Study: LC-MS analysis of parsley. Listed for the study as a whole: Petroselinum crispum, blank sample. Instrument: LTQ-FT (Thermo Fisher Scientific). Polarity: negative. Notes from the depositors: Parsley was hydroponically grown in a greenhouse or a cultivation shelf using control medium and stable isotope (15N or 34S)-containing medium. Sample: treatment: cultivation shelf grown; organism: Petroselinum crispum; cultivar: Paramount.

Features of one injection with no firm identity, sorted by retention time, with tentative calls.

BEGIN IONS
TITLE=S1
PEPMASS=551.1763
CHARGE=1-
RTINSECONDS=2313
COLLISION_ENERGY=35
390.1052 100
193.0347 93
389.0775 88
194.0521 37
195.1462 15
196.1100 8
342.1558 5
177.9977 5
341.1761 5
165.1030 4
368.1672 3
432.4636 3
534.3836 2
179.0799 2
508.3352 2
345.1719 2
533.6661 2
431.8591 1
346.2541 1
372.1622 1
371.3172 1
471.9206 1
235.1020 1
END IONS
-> Ion formula probably C26H31O13-. A better scan would help confirm this. Some main peaks are unassigned, so the spectrum may be mixed.

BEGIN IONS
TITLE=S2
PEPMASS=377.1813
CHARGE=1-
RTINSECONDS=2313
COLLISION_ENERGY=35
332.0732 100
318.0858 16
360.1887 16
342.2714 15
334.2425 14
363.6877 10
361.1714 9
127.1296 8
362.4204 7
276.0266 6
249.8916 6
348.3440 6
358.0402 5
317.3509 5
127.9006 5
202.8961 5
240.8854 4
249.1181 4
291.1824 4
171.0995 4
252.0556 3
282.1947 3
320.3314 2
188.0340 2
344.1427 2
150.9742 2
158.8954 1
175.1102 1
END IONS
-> Ion formula probably C17H29O9-. A better scan would help confirm this. Some main peaks are unassigned, so the spectrum may be mixed.

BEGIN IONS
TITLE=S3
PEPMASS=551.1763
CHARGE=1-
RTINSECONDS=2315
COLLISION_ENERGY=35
193.0506 100 C10H9O4-
389.1279 93
390.1304 76 C20H22O8-•
194.0248 34
195.1186 15 C15H15-
196.1849 8
178.0553 7
342.2902 5
164.9639 4
341.2072 4
431.3923 3
235.1434 2
165.9869 2
464.2444 1
286.2764 1
415.1795 1
508.2186 1
372.1537 1
432.1255 1
371.3795 1
END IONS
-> Ion formula probably C26H31O13-. (p = 0.77).
Ranked candidates for C26H32O13 [M-H]-: COc1cc(C2OCC3(O)C(c4ccc(OC5OC(CO)C(O)C(O)C5O)c(OC)c4)OCC23O)ccc1O (0.17) | COc1cc(C=CC(=O)O)ccc1OC(CO)C(O)c1ccc(OC2OC(CO)C(O)C(O)C2O)c(OC)c1 (0.03) | other (0.80)

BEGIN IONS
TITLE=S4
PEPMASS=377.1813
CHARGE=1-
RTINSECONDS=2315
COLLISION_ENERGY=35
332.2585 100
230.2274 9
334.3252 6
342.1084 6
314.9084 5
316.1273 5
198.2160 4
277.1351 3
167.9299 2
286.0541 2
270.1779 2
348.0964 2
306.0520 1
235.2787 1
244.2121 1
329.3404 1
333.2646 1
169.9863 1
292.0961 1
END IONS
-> Ion formula probably C17H29O9-. A better scan would help confirm this. Some main peaks are unassigned, so the spectrum may be mixed.

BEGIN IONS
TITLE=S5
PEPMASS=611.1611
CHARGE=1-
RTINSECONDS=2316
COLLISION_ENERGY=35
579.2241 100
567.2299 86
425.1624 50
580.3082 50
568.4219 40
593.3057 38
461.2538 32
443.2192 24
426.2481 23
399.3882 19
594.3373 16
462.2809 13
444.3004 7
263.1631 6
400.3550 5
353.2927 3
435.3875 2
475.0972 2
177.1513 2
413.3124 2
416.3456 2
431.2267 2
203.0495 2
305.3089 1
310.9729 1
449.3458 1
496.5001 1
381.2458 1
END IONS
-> Ion formula probably C27H31O16-. Some main peaks are unassigned, so the spectrum may be mixed.

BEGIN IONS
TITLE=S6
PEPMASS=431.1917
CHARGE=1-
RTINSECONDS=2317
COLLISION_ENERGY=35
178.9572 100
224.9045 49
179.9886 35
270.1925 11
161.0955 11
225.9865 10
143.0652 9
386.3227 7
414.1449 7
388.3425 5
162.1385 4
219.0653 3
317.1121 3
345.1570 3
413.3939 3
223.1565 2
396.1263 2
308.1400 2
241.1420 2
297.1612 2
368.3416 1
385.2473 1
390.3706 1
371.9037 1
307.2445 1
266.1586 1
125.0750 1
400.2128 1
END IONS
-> Ion formula probably C20H31O10-. A better scan would help confirm this. Some main peaks are unassigned, so the spectrum may be mixed.

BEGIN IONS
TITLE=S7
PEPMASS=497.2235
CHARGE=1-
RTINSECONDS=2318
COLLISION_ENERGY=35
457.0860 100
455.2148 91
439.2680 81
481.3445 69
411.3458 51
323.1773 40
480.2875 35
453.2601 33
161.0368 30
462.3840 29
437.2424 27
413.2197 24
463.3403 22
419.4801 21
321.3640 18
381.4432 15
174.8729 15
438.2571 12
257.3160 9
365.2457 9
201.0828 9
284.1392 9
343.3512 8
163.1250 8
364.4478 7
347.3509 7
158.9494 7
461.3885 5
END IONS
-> Ion formula probably C21H37O13-. Some main peaks are unassigned, so the spectrum may be mixed.

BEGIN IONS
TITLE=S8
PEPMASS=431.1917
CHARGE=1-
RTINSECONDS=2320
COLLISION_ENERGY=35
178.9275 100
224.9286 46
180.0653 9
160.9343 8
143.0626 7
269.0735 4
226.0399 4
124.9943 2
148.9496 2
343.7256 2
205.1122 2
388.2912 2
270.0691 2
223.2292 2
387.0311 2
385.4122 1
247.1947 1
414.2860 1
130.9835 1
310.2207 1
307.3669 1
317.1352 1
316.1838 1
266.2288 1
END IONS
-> Ion formula probably C20H31O10-. A better scan would help confirm this. Some main peaks are unassigned, so the spectrum may be mixed.

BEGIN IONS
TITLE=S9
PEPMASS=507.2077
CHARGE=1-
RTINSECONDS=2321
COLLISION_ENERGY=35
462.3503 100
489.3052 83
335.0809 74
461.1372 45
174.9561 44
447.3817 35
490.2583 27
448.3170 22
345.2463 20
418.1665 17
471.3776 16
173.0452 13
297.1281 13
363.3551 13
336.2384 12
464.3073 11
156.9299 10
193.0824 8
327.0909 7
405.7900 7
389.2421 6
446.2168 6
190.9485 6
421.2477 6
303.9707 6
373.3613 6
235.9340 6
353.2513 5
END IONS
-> Ion formula probably C22H35O13-. A better scan would help confirm this. Some main peaks are unassigned, so the spectrum may be mixed.

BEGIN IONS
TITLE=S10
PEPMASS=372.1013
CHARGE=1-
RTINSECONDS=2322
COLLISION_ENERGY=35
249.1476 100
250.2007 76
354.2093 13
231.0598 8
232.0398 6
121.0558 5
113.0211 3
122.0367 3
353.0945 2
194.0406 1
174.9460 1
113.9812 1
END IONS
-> Ion formula C16H19O10-; adduct and structure open. What was isolated is the M+1 isotope of that ion.

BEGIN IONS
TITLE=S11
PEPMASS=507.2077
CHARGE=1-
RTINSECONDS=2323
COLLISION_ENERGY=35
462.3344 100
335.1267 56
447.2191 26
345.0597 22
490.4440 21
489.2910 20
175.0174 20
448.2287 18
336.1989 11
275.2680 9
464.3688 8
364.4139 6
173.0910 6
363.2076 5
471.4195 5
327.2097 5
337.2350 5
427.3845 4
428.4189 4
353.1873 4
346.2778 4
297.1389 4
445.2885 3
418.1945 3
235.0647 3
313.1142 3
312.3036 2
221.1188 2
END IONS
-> Ion formula probably C22H35O13-. A better scan would help confirm this. Some main peaks are unassigned, so the spectrum may be mixed.

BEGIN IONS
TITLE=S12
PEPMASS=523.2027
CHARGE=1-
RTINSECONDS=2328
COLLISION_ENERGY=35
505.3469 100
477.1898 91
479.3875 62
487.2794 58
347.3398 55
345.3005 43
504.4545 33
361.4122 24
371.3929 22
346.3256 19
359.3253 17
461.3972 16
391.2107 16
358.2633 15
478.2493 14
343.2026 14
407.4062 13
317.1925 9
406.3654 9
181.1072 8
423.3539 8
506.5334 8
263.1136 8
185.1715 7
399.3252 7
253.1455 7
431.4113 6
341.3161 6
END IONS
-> Ion formula probably C22H35O14-. Some main peaks are unassigned, so the spectrum may be mixed.

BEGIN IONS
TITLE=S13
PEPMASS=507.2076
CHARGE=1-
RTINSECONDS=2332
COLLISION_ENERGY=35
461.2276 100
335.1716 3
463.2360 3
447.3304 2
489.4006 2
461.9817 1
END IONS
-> Ion formula C22H35O13-; adduct and structure open. A better scan would help confirm this. Some main peaks are unassigned, so the spectrum may be mixed.

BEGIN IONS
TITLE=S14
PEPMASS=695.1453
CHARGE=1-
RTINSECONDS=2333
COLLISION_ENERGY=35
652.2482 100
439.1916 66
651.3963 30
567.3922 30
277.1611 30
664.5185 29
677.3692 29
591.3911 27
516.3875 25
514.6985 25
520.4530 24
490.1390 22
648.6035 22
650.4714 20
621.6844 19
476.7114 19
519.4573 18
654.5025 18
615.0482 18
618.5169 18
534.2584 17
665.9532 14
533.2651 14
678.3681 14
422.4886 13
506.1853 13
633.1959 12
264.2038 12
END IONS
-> Ion formula probably C30H31O19-. A better scan would help confirm this. Some main peaks are unassigned, so the spectrum may be mixed.

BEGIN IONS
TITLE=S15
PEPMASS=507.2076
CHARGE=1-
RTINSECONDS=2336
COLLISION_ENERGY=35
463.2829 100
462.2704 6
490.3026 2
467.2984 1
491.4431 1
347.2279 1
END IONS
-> Ion formula probably C22H35O13-. A better scan would help confirm this. Some main peaks are unassigned, so the spectrum may be mixed.

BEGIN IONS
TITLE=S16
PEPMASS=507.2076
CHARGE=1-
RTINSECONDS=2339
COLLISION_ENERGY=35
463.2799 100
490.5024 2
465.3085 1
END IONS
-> Ion formula probably C22H35O13-. A better scan would help confirm this. Some main peaks are unassigned, so the spectrum may be mixed.

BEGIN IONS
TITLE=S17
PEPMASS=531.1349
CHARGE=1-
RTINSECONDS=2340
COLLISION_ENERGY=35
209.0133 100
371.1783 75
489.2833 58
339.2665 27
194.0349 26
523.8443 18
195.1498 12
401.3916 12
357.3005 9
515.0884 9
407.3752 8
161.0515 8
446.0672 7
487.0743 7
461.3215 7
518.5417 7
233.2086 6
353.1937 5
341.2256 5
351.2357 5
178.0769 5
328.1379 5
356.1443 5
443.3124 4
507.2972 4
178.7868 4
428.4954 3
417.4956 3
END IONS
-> Ion formula probably C22H27O15-. A better scan would help confirm this. Some main peaks are unassigned, so the spectrum may be mixed.

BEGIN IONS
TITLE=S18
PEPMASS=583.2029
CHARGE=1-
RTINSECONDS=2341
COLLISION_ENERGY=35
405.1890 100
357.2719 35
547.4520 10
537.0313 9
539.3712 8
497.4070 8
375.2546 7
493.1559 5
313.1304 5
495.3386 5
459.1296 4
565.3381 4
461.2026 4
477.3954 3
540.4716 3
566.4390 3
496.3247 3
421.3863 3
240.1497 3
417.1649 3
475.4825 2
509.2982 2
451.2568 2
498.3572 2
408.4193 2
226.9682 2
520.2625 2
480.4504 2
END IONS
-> Ion formula probably C27H35O14-.

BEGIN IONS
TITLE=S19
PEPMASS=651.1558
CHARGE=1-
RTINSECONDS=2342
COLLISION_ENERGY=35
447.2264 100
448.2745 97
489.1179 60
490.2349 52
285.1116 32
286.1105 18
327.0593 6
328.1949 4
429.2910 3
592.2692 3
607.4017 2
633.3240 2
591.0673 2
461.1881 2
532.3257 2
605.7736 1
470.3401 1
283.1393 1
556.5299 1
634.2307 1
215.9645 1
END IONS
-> Ion formula C29H31O17-; adduct and structure open. A better scan would help confirm this. Some main peaks are unassigned, so the spectrum may be mixed.
